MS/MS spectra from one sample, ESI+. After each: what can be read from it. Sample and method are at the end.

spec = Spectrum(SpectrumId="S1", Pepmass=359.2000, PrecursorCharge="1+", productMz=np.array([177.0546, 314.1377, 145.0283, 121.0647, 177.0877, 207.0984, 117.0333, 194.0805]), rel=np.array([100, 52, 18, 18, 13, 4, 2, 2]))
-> Best ion formula, uncertain: C17H31N2O4S+. This ion alone may not settle the call. It comes off at 175 s.
Fragment ions: 177.0877 C6H13N2O4+ (C11H18S lost) | 177.0546 C10H9O3+ (C7H22N2OS lost) | 145.0283 C9H5O2+ | 121.0647 C8H9O+

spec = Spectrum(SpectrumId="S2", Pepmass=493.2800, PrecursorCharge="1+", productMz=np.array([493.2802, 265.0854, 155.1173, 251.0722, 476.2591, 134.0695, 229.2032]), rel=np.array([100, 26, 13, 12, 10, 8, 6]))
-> Tentatively O=C1C2c3cc(ccc3OC2c2ccc(O)cc2)C2CC(O)=NCCCN1CCCCNCCCN2 or a related isomer (C28H36N4O4, [M+H]+). It comes off at 172 s.
Structure candidates for C28H36N4O4 [M+H]+, most likely first: O=C1C2c3cc(ccc3OC2c2ccc(O)cc2)C2CC(O)=NCCCN1CCCCNCCCN2 0.34 | O=C1CC2NCCCNCCCCN(CCCN1)C(=O)C=Cc1ccc(O)c(c1)Oc1ccc2cc1 0.12 | O=C1CC2NCCCNCCCCN(CCCN1)C(=O)C1c3c(cccc32)OC1c1ccc(O)cc1 0.11 | O=C1CC2NCCCCNCCCN(CCCN1)C(=O)C1c3cc2ccc3OC1c1ccc(O)cc1 0.06 | something else 0.37
Fragment ions: 493.2802 C28H37N4O4+ (precursor) | 265.0854 C17H13O3+ | 229.2032 C11H25N4O+ | 155.1173 C8H15N2O+

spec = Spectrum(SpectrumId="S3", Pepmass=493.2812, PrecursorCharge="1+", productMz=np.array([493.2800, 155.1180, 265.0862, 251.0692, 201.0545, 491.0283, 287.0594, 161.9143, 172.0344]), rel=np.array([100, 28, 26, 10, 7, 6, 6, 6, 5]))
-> Tentatively O=C1C2c3cc(ccc3OC2c2ccc(O)cc2)C2CC(O)=NCCCN1CCCCNCCCN2 or a related isomer (C28H36N4O4, [M+H]+). Class: 2-arylbenzofuran flavonoids. A better scan would help confirm this. It comes off at 177 s.
Structure candidates for C28H36N4O4 [M+H]+, most likely first: O=C1C2c3cc(ccc3OC2c2ccc(O)cc2)C2CC(O)=NCCCN1CCCCNCCCN2 0.30 | O=C1CC2NCCCCNCCCN(CCCN1)C(=O)C1c3cc2ccc3OC1c1ccc(O)cc1 0.07 | O=C1CC2NCCCNCCCCN(CCCN1)C(=O)C=Cc1ccc(O)c(c1)Oc1ccc2cc1 0.06 | O=C1CC2NCCCNCCCCN(CCCN1)C(=O)C1c3c(cccc32)OC1c1ccc(O)cc1 0.05 | something else 0.52
Fragment ions: 493.2800 C28H37N4O4+ (precursor) | 265.0862 C17H13O3+ | 201.0545 C12H9O3+ | 172.0344 C5H6N3O4+ | 155.1180 C8H15N2O+

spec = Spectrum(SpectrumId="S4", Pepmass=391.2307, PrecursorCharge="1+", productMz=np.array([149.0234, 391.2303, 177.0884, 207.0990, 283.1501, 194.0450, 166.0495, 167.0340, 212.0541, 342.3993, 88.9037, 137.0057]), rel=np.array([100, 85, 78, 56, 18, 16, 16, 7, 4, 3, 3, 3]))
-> [M+H]+ of C15H30N6O6, probably Hexa(methoxymethyl)melamine, COCN(COC)c1nc(N(COC)COC)nc(N(COC)COC)n1. Class: Organonitrogen compounds. It comes off at 174 s.
Structure candidates for C15H30N6O6 [M+H]+, most likely first: Hexa(methoxymethyl)melamine, COCN(COC)c1nc(N(COC)COC)nc(N(COC)COC)n1 0.78 | something else 0.22
Fragment ions: 391.2303 C15H31N6O6+ (precursor) | 207.0990 C8H11N6O+ (C7H20O5 lost) | 194.0450 C9H8NO4+ (C6H23N5O2 lost) | 177.0884 C7H9N6+ | 167.0340 C8H7O4+ | 166.0495 C8H8NO3+ | 149.0234 C8H5O3+

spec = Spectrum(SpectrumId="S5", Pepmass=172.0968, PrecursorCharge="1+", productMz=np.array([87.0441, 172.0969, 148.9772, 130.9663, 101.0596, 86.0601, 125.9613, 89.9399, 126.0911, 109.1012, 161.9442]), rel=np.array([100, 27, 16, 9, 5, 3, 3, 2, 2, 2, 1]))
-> Best ion formula, uncertain: C8H14NO3+. A better scan would help confirm this. It comes off at 179 s.
Fragment ions: 172.0969 C8H14NO3+ (precursor) | 101.0596 C5H9O2+ (C3H5NO lost) | 87.0441 C4H7O2+ (C4H7NO lost)

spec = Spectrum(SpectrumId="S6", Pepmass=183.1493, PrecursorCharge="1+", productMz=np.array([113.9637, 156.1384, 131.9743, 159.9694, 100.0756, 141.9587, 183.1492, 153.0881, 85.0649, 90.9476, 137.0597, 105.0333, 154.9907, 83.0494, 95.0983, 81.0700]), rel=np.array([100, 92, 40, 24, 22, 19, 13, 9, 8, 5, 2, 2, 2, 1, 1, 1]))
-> Ion formula C10H19N2O+; adduct and structure open. A better scan would help confirm this. Much of the strong signal is not assigned to this ion. It comes off at 175 s.

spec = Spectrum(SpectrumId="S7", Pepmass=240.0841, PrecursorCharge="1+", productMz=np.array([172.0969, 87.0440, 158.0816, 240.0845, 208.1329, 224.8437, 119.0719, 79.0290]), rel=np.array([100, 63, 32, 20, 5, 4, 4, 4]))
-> Best ion formula, uncertain: C9H15NNaO5+. This ion alone may not settle the call. It comes off at 173 s.
Fragment ions: 240.0845 C9H15NNaO5+ (precursor) | 172.0969 C8H14NO3+ (CHNaO2 lost) | 158.0816 C7H12NO3+ (C2H3NaO2 lost) | 87.0440 C4H7O2+ (C5H8NNaO3 lost)

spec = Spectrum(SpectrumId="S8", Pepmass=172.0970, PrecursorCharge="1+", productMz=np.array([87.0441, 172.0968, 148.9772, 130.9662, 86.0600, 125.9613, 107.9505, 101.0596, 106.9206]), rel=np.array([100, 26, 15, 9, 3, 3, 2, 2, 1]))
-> Best ion formula, uncertain: C8H14NO3+. A better scan would help confirm this. It comes off at 173 s.
Fragment ions: 172.0968 C8H14NO3+ (precursor) | 87.0441 C4H7O2+ (C4H7NO lost)

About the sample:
Organism: Zea mays
MS platform: Q-Exactive
Preparation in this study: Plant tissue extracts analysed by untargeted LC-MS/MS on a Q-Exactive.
Sample metadata: time: time point T1; material: root; treatment: uninoculated control
Dataset: Corn Time Laps II
